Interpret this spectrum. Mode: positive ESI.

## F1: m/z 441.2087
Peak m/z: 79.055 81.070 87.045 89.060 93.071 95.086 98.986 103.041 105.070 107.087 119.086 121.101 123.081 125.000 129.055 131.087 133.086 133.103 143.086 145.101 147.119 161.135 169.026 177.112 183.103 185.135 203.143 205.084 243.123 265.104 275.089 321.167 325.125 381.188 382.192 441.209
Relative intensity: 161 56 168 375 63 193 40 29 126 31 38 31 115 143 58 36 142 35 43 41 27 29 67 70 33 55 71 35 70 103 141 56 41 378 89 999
Tentative composition C20H34NaO9+. This ion alone may not settle the call. RT = 281 s.
Peaks: 79.055: C6H7+ | 81.070: C6H9+ | 87.045: C4H7O2+ | 89.060: C4H9O2+ | 95.086: C7H11+ | 105.070: C8H9+ | 119.086: C9H11+ | 121.101: C9H13+ | 123.081: C8H11O+ | 129.055: C6H9O3+ | 143.086: C11H11+ | 145.101: C11H13+ | 183.103: C10H15O3+ | 203.143: C14H19O+ | 205.084: C10H14NaO3+ | 243.123: C12H19O5+ | 265.104: C12H18NaO5+ | 321.167: C16H26NaO5+ | 325.125: C14H22NaO7+ | 381.188: C18H30NaO7+ (C2H4O2 lost) | 441.209: precursor

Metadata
Species: Homo sapiens
Instrument: Q Exactive
Preparation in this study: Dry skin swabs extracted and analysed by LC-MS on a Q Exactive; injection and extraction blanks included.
Time: 4 days since placement
Clinical group: pre rupture
Material: skin swab, left hip (dry swab)
Dataset: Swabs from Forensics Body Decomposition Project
Tags: Corpse, Swab, Decomposition
